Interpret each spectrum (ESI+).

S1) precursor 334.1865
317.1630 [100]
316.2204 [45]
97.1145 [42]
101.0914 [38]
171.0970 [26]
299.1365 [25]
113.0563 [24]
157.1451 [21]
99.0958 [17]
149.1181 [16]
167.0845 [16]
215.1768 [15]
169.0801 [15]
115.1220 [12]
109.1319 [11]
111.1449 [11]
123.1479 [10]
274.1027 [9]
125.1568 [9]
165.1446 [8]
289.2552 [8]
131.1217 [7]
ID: Small ions: 157.1451 C7H17N4+, 149.1181 C7H17O3+. No formula scored well. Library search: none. RT = 0.0 min

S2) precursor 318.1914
99.0440 [100] C5H7O2+
157.0861 [43] C8H13O3+
97.0647 [41] C6H9O+
115.0754 [36] C6H11O2+
101.0598 [14] C5H9O2+
318.1917 [10] C15H28NO6+ precursor
123.0805 [9] C8H11O+
113.0598 [9] C6H9O2+
141.0911 [7] C8H13O2+
95.0854 [7] C7H11+
145.0497 [7] C6H9O4+
169.0862 [6] C9H13O3+
125.0596 [6] C7H9O2+
111.0442 [6] C6H7O2+
109.0648 [5] C7H9O+
137.0967 [5] C9H13O+
127.0756 [5] C7H11O2+
109.1009 [4] C8H13+
111.0804 [4]
165.0915 [3]
142.0988 [3]
203.0905 [3]
ID: C15H28NO6+; most likely C15H24O6 as [M+NH4]+. No structure assigned. (p = 0.88). RT = 0.1 min.
Possible structures for C15H24O6 [M+NH4]+ (probability): 11% CC=COC1C(C2COC(C)(C)O2)OC2OC(C)(C)OC21; 89% none of these

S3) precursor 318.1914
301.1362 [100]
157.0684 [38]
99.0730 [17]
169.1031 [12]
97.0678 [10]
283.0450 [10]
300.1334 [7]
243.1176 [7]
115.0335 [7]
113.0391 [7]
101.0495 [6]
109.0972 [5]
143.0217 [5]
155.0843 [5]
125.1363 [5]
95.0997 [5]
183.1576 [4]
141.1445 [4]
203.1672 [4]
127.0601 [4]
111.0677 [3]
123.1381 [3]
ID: Composition C15H28NO6+; not identified further. A better scan would help confirm this. Some main peaks are unassigned, so the spectrum may be mixed. RT = 0.1 min

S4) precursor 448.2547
97.0647 [100] C6H9O+
115.0755 [79] C6H11O2+
99.0441 [66] C5H7O2+
169.0863 [65] C9H13O3+
113.0597 [44] C6H9O2+
109.0648 [37] C7H9O+
123.0805 [35] C8H11O+
101.0597 [30] C5H9O2+
131.0706 [25] C6H11O3+
127.0758 [22] C7H11O2+
111.0806 [22] C7H11O+
125.0598 [20] C7H9O2+
141.0913 [19] C8H13O2+
157.0866 [18] C8H13O3+
95.0854 [17] C7H11+
111.0439 [13] C6H7O2+
318.1913 [13] C15H28NO6+
137.0963 [8] C9H13O+
142.0992 [8]
153.0901 [8]
99.0801 [7] C6H11O+
125.0974 [6]
ID: Best ion formula, uncertain: C21H38NO9+. (p = 0.59). RT = 0.1 min

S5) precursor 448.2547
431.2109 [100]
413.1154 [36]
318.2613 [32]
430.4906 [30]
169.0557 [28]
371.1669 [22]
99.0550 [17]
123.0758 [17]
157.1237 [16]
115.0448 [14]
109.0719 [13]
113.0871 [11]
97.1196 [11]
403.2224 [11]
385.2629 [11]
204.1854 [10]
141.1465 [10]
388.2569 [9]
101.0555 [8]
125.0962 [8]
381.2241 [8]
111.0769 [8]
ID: Small ions: 125.0962 C8H13O+, 99.0550 C4H7N2O+. No formula scored well. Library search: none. RT = 0.1 min

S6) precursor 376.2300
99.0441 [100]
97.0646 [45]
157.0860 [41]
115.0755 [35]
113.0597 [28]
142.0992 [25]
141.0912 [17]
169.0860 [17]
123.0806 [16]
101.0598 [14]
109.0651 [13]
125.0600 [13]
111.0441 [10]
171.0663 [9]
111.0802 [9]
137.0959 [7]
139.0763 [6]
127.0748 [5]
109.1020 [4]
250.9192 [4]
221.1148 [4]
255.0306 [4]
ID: Formula candidates: C16H35NNaO7+ 0.79. If right, neutral C16H35NO7, [M+Na]+. Under C16H35NNaO7+: fragments: 171.0663 C8H11O4+, 169.0860 C9H13O3+, 157.0860 C8H13O3+, 141.0912 C8H13O2+, 139.0763 C8H11O2+, 137.0959 C9H13O+, 127.0748 C7H11O2+, 125.0600 C7H9O2+, 123.0806 C8H11O+, 115.0755 C6H11O2+, 113.0597 C6H9O2+, 111.0802 C7H11O+, 111.0441 C6H7O2+, 109.1020 C8H13+, 109.0651 C7H9O+, 101.0598 C5H9O2+, 99.0441 C5H7O2+, 97.0646 C6H9O+. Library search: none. RT = 0.1 min

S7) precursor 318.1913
99.0441 [100] C5H7O2+
97.0648 [44] C6H9O+
157.0863 [40] C8H13O3+
115.0755 [37] C6H11O2+
101.0597 [16] C5H9O2+
113.0599 [8] C6H9O2+
141.0915 [8] C8H13O2+
125.0601 [6] C7H9O2+
318.1918 [6] C15H28NO6+ precursor
123.0804 [6] C8H11O+
169.0867 [6] C9H13O3+
137.0962 [5] C9H13O+
95.0855 [5] C7H11+
109.0650 [5] C7H9O+
111.0442 [5] C6H7O2+
145.0498 [5] C6H9O4+
127.0751 [4] C7H11O2+
165.0911 [4]
111.0801 [3]
153.0927 [3]
142.0991 [3]
155.0709 [2]
ID: C15H28NO6+; most likely C15H24O6 as [M+NH4]+. No structure assigned. (p = 0.87). RT = 0.2 min.
Possible structures for C15H24O6 [M+NH4]+ (probability): 11% CC=COC1C(C2COC(C)(C)O2)OC2OC(C)(C)OC21; 89% none of these

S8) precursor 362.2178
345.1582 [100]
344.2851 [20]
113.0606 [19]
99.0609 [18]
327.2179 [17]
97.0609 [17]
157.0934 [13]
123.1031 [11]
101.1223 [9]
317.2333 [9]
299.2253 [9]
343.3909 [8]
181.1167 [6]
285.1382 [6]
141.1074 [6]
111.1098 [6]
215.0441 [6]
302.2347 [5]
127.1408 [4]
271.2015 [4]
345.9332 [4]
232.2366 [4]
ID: Composition C17H32NO7+; not identified further. A better scan would help confirm this. Some main peaks are unassigned, so the spectrum may be mixed. RT = 0.3 min

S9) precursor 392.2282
99.0440 [100] C5H7O2+
97.0648 [87] C6H9O+
113.0599 [57] C6H9O2+
101.0598 [41] C5H9O2+
115.0755 [40] C6H11O2+
123.0807 [35] C8H11O+
131.0713 [23] C6H11O3+
149.0244 [22] C8H5O3+
127.0759 [20] C7H11O2+
99.0807 [18] C6H11O+
109.0653 [17] C7H9O+
141.0924 [16]
137.0958 [16] C9H13O+
111.0804 [16] C7H11O+
169.0861 [13] C9H13O3+
232.0452 [12]
234.0353 [11]
331.6648 [10]
215.9282 [10]
125.0938 [10]
228.8223 [10]
121.1005 [10] C9H13+
ID: Best ion formula, uncertain: C18H34NO8+. (p = 0.64). RT = 0.3 min

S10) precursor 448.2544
97.0647 [100] C6H9O+
115.0754 [83] C6H11O2+
169.0862 [77] C9H13O3+
99.0440 [67] C5H7O2+
113.0599 [48] C6H9O2+
101.0597 [41] C5H9O2+
109.0649 [34] C7H9O+
123.0806 [31] C8H11O+
131.0705 [30] C6H11O3+
111.0804 [23] C7H11O+
125.0601 [18] C7H9O2+
111.0442 [17] C6H7O2+
141.0908 [16] C8H13O2+
157.0859 [16] C8H13O3+
127.0751 [15] C7H11O2+
318.1934 [13]
99.0805 [12] C6H11O+
95.0854 [11] C7H11+
139.0761 [11] C8H11O2+
95.0492 [11] C6H7O+
165.0925 [10]
141.0536 [9]
ID: Best ion formula, uncertain: C21H38NO9+. (p = 0.59). RT = 0.3 min

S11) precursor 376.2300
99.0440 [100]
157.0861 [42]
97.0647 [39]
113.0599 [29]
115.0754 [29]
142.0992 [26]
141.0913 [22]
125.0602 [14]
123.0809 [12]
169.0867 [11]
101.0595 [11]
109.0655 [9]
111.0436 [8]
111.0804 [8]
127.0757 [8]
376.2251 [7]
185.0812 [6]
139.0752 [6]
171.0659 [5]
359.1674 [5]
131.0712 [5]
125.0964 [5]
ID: Formula candidates: C16H35NNaO7+ 0.78. If right, neutral C16H35NO7, [M+Na]+. Under C16H35NNaO7+: peaks explained: 185.0812 C9H13O4+, 171.0659 C8H11O4+, 169.0867 C9H13O3+, 157.0861 C8H13O3+, 141.0913 C8H13O2+, 139.0752 C8H11O2+, 131.0712 C6H11O3+, 127.0757 C7H11O2+, 125.0964 C8H13O+, 125.0602 C7H9O2+, 123.0809 C8H11O+, 115.0754 C6H11O2+, 113.0599 C6H9O2+, 111.0804 C7H11O+, 111.0436 C6H7O2+, 109.0655 C7H9O+, 101.0595 C5H9O2+, 99.0440 C5H7O2+, 97.0647 C6H9O+. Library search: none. RT = 0.3 min

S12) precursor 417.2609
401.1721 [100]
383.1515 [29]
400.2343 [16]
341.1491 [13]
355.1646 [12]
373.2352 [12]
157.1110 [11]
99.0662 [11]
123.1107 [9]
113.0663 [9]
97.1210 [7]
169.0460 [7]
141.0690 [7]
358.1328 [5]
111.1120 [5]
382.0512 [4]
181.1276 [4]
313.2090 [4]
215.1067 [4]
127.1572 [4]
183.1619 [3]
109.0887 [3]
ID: Neutral losses: NH3 to 400.2343. Small ions: 99.0662 C3H7N4+. No formula scored well. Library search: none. RT = 0.4 min

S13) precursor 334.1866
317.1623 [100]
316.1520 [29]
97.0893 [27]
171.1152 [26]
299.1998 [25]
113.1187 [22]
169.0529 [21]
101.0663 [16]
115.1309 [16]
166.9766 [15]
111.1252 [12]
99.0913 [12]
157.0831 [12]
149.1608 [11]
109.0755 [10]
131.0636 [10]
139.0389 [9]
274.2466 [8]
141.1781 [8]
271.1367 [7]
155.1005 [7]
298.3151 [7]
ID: Small ions: 109.0755 C6H9N2+, 99.0913 C5H11N2+. No formula scored well. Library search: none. RT = 0.4 min

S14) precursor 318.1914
99.0440 [100] C5H7O2+
97.0647 [43] C6H9O+
157.0861 [38] C8H13O3+
115.0754 [33] C6H11O2+
101.0598 [13] C5H9O2+
318.1925 [10] C15H28NO6+ precursor
113.0599 [8] C6H9O2+
141.0908 [8] C8H13O2+
123.0805 [7] C8H11O+
95.0854 [7] C7H11+
109.0648 [6] C7H9O+
145.0496 [6] C6H9O4+
111.0809 [5] C7H11O+
169.0861 [5] C9H13O3+
125.0599 [4] C7H9O2+
111.0441 [4] C6H7O2+
137.0966 [4] C9H13O+
203.0919 [3]
127.0754 [3]
143.0698 [3]
99.0795 [3]
109.1006 [2]
ID: C15H28NO6+; most likely C15H24O6 as [M+NH4]+. No structure assigned. (p = 0.88). RT = 0.5 min.
Possible structures for C15H24O6 [M+NH4]+ (probability): 11% CC=COC1C(C2COC(C)(C)O2)OC2OC(C)(C)OC21; 89% none of these

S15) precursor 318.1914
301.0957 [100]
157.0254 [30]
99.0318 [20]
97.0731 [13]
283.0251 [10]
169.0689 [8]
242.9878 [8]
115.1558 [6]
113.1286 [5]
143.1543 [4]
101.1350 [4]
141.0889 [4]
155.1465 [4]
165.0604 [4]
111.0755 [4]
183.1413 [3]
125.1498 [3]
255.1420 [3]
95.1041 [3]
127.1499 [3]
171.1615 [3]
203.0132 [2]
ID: Composition C15H28NO6+; not identified further. A better scan would help confirm this. Some main peaks are unassigned, so the spectrum may be mixed. RT = 0.5 min

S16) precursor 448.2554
97.0647 [100] C6H9O+
99.0441 [80] C5H7O2+
169.0862 [77] C9H13O3+
115.0755 [74] C6H11O2+
113.0599 [44] C6H9O2+
131.0707 [39] C6H11O3+
109.0649 [37] C7H9O+
123.0805 [32] C8H11O+
101.0597 [31] C5H9O2+
111.0806 [28] C7H11O+
111.0441 [20] C6H7O2+
125.0601 [20] C7H9O2+
157.0863 [18] C8H13O3+
141.0916 [17] C8H13O2+
127.0758 [17] C7H11O2+
95.0858 [16] C7H11+
137.0959 [15] C9H13O+
187.0968 [14] C9H15O4+
139.0755 [14] C8H11O2+
143.0712 [12] C7H11O3+
318.1913 [11] C15H28NO6+
121.1021 [11] C9H13+
ID: Best ion formula, uncertain: C21H38NO9+. (p = 0.59). RT = 0.5 min

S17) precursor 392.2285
99.0441 [100] C5H7O2+
97.0649 [79] C6H9O+
113.0600 [62] C6H9O2+
115.0755 [53] C6H11O2+
101.0598 [44] C5H9O2+
127.0757 [28] C7H11O2+
123.0804 [25] C8H11O+
149.0235 [25] C8H5O3+
111.0445 [23] C6H7O2+
111.0807 [20] C7H11O+
131.0710 [17] C6H11O3+
157.0867 [17] C8H13O3+
109.0653 [15] C7H9O+
169.0867 [13] C9H13O3+
374.2256 [13]
109.1016 [13] C8H13+
125.0600 [12] C7H9O2+
164.1059 [11]
95.0491 [11] C6H7O+
188.2308 [10]
346.2293 [10]
112.8869 [9]
ID: Best ion formula, uncertain: C18H34NO8+. (p = 0.64). RT = 0.5 min

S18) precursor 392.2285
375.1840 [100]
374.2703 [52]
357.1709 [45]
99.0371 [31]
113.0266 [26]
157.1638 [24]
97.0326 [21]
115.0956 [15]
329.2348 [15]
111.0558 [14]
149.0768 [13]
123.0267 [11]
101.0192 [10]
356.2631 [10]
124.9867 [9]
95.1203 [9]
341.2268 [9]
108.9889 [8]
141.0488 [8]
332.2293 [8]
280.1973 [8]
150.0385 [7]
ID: Small ions: 111.0558 C5H7N2O+. No formula scored well. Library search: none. RT = 0.5 min

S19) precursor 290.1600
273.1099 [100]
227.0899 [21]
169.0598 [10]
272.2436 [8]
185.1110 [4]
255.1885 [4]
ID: Composition C13H24NO6+; not identified further. A better scan would help confirm this. Some main peaks are unassigned, so the spectrum may be mixed. RT = 0.5 min

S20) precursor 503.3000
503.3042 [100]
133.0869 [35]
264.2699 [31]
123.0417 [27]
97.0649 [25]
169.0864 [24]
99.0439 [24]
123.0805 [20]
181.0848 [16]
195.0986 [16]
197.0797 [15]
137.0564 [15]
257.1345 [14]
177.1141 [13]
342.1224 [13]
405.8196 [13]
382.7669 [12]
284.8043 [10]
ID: Best ion formula, uncertain: C29H43O7+. A better scan would help confirm this. RT = 0.6 min

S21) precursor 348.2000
113.0597 [100] C6H9O2+
99.0439 [86] C5H7O2+
169.0866 [83] C9H13O3+
101.0598 [80] C5H9O2+
97.0649 [63] C6H9O+
127.0754 [51] C7H11O2+
115.0755 [50] C6H11O2+
123.0802 [41] C8H11O+
330.2072 [30]
111.0800 [30] C7H11O+
111.0440 [30] C6H7O2+
225.1135 [30]
157.0869 [29] C8H13O3+
229.1425 [29]
207.1027 [23]
109.0650 [23] C7H9O+
185.0824 [22]
155.1075 [22] C9H15O2+
313.1302 [21]
167.0695 [19]
215.1269 [19]
183.1019 [18] C10H15O3+
ID: C16H30NO7+; most likely C16H26O7 as [M+NH4]+. No structure assigned. (p = 0.78). RT = 0.6 min

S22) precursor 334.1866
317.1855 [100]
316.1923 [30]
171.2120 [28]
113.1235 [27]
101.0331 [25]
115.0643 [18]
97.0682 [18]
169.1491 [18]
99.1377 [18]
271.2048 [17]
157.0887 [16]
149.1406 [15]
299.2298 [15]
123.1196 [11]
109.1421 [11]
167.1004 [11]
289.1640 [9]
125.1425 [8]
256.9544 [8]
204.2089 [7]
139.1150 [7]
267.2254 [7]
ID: Small ions: 149.1406 C5H17N4O+. No formula scored well. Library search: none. RT = 0.6 min

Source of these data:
Acquired on: LTQ Velos ETD
Preparation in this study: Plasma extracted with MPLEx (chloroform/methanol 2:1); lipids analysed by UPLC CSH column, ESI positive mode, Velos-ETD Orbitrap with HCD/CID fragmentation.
Run type: pooled QC
Method: LC-MS/MS lipidomics, positive mode
Data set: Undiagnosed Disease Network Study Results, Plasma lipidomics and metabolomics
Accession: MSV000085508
